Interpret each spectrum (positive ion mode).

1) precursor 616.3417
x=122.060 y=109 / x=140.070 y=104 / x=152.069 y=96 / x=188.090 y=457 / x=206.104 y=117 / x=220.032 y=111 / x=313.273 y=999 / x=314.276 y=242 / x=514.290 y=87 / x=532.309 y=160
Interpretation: Ion C27H55NO12P+, likely [M+H]+ of C27H54NO12P; structure open. RT 5.7 min.
Annotated peaks: 514.290: C26H45NO7P+; 313.273: C19H37O3+; 188.090: C8H14NO4+; 152.069: C8H10NO2+; 140.070: C7H10NO2+; 122.060: C7H8NO+
Possible structures for C27H54NO12P [M+H]+ (probability): CCCCCCCCCCCCCCCC(=O)OCC(O)COP(=O)(O)OCCNCC1(O)OCC(O)C(O)C1O 0.41; CCCCCCCCCCCCCCCC(=O)OC(CO)COP(=O)(O)OCCNCC1(O)OCC(O)C(O)C1O 0.13; something else 0.46

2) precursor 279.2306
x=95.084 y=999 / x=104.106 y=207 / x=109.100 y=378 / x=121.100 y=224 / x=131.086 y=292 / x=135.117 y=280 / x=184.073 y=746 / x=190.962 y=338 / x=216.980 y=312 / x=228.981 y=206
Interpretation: Low-mass fragments fit 135.117 C10H15+, 121.100 C9H13+. No formula scored well. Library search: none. RT 6.0 min.

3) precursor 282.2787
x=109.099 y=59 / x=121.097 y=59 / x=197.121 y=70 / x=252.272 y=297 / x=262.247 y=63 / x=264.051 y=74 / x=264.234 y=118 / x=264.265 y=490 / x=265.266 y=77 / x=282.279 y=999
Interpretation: The ion is C18H36NO+. RT 5.5 min.

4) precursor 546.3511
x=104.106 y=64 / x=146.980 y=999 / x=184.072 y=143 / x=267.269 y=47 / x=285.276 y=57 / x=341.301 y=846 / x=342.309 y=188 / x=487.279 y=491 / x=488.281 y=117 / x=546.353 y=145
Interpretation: Likely the lipid LPC 18:0 (C26H54NO7P, [M+Na]+). RT 6.3 min.
Annotated peaks: 487.279: C23H45NaO7P+ (loss of C3H9N); 341.301: C21H41O3+; 285.276: C18H37O2+; 267.269: C18H35O+; 146.980: C2H5NaO4P+; 104.106: C5H14NO+

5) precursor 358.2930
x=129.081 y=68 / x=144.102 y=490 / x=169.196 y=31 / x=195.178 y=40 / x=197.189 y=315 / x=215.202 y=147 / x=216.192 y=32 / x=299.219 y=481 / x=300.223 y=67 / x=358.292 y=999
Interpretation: Ion formula probably C20H40NO4+. A better scan would help confirm this. RT 5.3 min.
Annotated peaks: 358.292: precursor; 299.219: C17H31O4+ (loss of C3H9N); 197.189: C13H25O+; 169.196: C12H25+; 144.102: C7H14NO2+

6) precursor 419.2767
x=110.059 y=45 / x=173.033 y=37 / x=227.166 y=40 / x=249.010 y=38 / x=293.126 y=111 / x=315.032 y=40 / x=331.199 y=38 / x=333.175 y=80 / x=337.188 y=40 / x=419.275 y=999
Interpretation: Ion formula probably C25H39O5+. A better scan would help confirm this. RT 6.6 min.

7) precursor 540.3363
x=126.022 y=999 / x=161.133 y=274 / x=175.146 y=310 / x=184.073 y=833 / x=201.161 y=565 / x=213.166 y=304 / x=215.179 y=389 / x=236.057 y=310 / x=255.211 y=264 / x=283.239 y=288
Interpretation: Low-mass fragments fit 161.133 C12H17+. No formula scored well. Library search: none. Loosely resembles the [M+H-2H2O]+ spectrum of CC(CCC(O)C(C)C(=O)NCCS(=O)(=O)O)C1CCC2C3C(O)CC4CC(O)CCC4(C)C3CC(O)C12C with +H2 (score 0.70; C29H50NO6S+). RT 5.0 min.

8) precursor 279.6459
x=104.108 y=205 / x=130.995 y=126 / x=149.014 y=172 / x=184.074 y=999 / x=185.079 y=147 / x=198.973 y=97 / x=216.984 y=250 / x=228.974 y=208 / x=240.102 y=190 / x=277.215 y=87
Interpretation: No formula scored well. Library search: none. RT 5.8 min.

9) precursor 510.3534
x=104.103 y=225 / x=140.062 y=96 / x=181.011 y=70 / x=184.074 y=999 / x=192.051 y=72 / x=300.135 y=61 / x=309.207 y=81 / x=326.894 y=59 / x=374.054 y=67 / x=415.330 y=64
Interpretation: Ion C25H53NO7P+, likely [M+H]+ of C25H52NO7P; structure open. RT 5.7 min.
Annotated peaks: 415.330: C24H48O3P+ (loss of CH5NO4)

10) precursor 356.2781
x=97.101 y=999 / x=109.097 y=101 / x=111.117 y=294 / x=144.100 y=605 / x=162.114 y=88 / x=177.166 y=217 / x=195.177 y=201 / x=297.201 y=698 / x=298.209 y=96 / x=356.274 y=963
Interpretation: Low-mass fragments fit 111.117 C8H15+, 97.101 C7H13+. No formula scored well. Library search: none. RT 5.1 min.

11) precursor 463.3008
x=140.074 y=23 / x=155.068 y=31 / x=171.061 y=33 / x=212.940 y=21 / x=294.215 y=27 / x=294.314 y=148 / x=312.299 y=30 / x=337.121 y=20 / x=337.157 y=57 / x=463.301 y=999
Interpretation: The ion is C25H44NaO6+. Another ion of the same compound would help confirm this. RT 6.6 min.

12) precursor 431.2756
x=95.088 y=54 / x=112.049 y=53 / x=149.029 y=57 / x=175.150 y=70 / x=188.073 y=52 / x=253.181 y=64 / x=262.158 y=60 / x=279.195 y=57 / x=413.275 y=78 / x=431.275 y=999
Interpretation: Ion formula probably C24H40NaO5+. A better scan would help confirm this. RT 5.0 min.

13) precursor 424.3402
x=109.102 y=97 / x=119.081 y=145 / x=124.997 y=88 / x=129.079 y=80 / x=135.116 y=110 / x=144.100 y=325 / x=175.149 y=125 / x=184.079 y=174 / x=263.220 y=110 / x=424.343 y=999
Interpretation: Ion formula probably C25H46NO4+. RT 6.0 min.

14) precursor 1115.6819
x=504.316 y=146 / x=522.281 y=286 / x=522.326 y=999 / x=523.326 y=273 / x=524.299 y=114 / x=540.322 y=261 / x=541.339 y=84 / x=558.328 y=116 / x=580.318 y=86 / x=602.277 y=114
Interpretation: The ion is C58H103N2O14S2+. A better scan would help confirm this. Some main peaks are unassigned, so the spectrum may be mixed. RT 5.0 min.

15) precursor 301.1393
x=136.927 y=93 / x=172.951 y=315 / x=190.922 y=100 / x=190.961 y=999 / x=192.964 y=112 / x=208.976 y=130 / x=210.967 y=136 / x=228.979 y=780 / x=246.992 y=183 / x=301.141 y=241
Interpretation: Ion formula probably C16H22NaO4+. Another ion of the same compound would help confirm this. Some main peaks are unassigned, so the spectrum may be mixed. RT 6.4 min.

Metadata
Source given for the study: animalia
MS platform: maXis
Preparation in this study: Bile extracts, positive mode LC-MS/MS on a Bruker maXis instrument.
Material: bile
Method: positive mode LC-MS/MS, maXis
Data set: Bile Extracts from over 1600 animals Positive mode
